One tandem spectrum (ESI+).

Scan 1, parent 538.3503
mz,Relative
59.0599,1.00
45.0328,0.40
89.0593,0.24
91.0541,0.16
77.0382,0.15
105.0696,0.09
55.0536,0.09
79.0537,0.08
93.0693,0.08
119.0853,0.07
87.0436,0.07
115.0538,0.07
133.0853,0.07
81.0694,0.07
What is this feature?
Small ions: 119.0853 C9H11+, 105.0696 C8H9+, 91.0541 C7H7+, 89.0593 C4H9O2+, 77.0382 C6H5+. No confident formula. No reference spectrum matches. Eluted at 474 s.

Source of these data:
Organism listed for the study: Water
Preparation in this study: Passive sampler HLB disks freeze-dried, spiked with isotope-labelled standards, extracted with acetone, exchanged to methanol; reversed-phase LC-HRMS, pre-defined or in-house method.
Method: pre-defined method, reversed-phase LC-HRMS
Material: river water passive sampler extract
Repository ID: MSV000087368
